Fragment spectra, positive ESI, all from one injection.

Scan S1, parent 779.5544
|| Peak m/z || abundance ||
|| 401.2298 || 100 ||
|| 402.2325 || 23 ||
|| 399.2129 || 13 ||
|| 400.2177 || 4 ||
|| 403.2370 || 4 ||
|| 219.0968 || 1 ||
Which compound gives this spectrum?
Ion formula probably C40H80N2O10P+. (p = 0.59). RT 3.8 min.

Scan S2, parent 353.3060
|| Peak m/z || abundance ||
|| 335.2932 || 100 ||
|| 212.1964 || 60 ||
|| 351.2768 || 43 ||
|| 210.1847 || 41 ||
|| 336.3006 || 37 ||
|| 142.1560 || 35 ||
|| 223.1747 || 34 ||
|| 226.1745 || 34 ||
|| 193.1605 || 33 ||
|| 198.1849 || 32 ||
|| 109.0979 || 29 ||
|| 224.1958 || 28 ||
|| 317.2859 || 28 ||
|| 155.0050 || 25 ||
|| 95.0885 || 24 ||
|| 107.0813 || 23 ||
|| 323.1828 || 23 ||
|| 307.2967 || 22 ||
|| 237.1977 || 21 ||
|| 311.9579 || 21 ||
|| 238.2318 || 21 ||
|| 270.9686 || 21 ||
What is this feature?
Main product ions: 335.2932 C22H39O2+, 317.2859 C22H37O+, 307.2967 C21H39O+, 193.1605 C13H21O+. Ion formula probably C22H41O3+. RT 7.7 min.

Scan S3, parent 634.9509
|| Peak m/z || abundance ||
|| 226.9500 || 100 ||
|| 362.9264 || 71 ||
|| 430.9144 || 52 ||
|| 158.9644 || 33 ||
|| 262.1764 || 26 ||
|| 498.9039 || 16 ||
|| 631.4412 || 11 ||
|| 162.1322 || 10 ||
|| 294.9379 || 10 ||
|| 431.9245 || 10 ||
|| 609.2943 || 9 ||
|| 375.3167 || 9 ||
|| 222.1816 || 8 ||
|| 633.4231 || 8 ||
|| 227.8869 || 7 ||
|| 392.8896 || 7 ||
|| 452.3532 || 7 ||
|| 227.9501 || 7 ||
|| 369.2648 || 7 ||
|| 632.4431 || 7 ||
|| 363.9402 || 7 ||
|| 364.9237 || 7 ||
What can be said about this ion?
Likely inorganic or metal-containing ion. This scan alone may not settle the call. (p = 0.70). RT 11.0 min.

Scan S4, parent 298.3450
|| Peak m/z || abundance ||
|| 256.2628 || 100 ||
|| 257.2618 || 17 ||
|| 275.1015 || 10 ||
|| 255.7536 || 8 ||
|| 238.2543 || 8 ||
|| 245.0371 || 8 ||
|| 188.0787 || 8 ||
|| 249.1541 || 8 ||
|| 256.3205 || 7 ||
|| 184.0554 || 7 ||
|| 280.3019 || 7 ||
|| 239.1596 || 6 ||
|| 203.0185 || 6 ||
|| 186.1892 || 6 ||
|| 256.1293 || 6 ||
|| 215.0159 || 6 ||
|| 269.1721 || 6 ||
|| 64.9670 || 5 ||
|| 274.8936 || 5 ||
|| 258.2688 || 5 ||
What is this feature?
Ion formula probably C20H44N+. Much of the strong signal is not assigned to this ion. RT 9.3 min.

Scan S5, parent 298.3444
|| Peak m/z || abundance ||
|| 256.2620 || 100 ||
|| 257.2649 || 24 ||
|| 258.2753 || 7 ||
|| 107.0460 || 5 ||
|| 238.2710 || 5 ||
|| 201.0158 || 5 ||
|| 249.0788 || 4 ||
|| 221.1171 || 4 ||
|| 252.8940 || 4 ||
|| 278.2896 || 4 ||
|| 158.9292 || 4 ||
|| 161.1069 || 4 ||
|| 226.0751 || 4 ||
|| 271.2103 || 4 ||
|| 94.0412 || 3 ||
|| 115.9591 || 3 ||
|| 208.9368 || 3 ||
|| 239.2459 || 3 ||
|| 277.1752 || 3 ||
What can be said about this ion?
Ion formula probably C20H44N+. This scan alone may not settle the call. Much of the strong signal is not assigned to this ion. RT 9.3 min.

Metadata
Organism: Cyanobacteria
Acquired on: maXis
Preparation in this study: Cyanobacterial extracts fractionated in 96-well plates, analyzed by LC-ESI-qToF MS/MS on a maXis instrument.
Run details: method: LC-ESI-qToF MS/MS, maXis
Dataset: Cyanobacteria
MassIVE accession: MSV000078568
